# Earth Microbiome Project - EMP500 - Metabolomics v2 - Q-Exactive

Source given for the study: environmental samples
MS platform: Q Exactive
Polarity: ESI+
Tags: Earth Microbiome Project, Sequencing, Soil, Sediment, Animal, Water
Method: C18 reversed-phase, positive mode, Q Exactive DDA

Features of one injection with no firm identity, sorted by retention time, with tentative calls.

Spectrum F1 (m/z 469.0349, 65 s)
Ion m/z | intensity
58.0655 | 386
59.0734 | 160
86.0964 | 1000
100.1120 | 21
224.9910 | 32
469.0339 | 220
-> Small ions: 86.0964 C5H12N+, 58.0655 C3H8N+.

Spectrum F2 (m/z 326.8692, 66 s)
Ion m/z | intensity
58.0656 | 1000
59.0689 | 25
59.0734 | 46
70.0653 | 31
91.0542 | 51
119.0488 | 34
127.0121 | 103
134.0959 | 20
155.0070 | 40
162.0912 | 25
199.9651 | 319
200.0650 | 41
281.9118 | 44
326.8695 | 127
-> Small ions: 91.0542 C7H7+, 58.0656 C3H8N+.

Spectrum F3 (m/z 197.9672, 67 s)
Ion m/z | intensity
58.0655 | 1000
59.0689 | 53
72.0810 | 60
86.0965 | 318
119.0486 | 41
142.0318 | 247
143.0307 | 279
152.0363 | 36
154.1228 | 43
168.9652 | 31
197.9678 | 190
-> No confident match or formula.

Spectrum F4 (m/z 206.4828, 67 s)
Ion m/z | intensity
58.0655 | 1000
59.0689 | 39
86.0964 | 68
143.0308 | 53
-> Unassigned.

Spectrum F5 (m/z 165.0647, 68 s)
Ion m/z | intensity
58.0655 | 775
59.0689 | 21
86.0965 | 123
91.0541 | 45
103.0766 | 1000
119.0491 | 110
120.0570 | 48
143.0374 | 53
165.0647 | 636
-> Small ions: 86.0965 C5H12N+, 58.0655 C3H8N+.

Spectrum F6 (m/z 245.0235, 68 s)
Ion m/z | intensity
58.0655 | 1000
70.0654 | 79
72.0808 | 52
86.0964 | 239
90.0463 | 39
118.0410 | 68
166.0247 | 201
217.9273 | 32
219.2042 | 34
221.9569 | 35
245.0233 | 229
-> Small ions: 70.0654 C4H8N+.

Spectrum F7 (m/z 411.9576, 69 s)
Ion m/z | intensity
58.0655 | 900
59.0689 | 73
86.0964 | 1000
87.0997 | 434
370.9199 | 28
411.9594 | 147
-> Small ions: 86.0964 C5H12N+, 58.0655 C3H8N+.

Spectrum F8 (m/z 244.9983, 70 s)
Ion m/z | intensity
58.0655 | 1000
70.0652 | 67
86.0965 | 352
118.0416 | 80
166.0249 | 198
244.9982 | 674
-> Small ions: 166.0249 C6H4N3O3+.

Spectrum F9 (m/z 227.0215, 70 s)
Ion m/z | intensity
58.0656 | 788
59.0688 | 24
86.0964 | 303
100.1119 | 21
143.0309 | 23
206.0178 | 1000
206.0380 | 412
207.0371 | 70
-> Tentative composition C10H8KN2O2+. This ion alone may not settle the call. Some main peaks are unassigned, so the spectrum may be mixed.

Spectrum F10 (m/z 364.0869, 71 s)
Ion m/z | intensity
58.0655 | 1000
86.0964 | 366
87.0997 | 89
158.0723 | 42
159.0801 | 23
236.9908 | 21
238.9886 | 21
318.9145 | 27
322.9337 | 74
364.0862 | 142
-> Formula candidates: C13H18NO11+ (56% of fragment height); C17H19ClN3O2S+ (64% of fragment height). If C13H18NO11+: fragment formulas: 86.0964 C5H12N+, 58.0655 C3H8N+.

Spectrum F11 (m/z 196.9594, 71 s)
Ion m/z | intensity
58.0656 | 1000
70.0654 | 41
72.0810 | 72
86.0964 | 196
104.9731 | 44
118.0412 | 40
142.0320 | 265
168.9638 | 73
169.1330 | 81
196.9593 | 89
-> No confident match or formula.

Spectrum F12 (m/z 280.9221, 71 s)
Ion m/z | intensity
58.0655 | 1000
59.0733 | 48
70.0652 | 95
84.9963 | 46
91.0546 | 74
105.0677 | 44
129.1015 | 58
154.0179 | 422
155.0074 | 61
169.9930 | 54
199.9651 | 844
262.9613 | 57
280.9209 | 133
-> Small ions: 70.0652 C4H8N+, 58.0655 C3H8N+.

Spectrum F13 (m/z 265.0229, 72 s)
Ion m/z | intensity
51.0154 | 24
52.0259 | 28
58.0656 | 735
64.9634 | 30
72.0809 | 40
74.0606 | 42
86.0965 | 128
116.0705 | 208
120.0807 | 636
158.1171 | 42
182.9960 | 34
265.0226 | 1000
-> Formula candidates: C9H14ClN2OS2+ (59% of fragment height). Small ions: 116.0705 C5H10NO2+, 58.0656 C3H8N+.

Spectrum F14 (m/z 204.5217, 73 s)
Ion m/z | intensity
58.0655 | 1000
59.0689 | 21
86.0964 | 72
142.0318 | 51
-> No annotation.

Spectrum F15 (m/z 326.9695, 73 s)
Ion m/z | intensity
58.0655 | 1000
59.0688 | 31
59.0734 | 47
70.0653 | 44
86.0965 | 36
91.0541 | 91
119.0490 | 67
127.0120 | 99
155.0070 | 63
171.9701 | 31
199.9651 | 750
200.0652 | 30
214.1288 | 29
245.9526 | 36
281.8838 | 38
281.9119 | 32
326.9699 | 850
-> Small ions: 91.0541 C7H7+, 58.0655 C3H8N+.

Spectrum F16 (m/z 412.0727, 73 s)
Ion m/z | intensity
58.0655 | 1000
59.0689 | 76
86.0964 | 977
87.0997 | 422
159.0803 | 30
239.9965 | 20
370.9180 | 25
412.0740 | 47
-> Small ions: 86.0964 C5H12N+, 58.0655 C3H8N+.

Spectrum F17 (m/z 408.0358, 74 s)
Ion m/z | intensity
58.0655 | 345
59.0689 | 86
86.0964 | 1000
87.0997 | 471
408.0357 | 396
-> Ion C15H25Br2N2O+, likely [M+H]+ of C15H24Br2N2O; structure open. What was isolated is the M+1 isotope of that ion.

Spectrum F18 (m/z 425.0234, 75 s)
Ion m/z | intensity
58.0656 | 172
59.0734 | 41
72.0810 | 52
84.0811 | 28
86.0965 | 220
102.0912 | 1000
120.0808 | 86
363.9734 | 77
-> Formula candidates: C18H14N2NaO5S2+ (67% of fragment height). Small ions: 120.0808 C8H10N+, 102.0912 C5H12NO+, 86.0965 C5H12N+, 72.0810 C4H10N+.

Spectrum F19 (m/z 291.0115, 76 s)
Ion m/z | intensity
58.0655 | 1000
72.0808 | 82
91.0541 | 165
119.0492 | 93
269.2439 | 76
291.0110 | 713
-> Formula candidates: C11H13Cl2N2OS+ (88% of fragment height). Small ions: 72.0808 C4H10N+, 58.0655 C3H8N+.
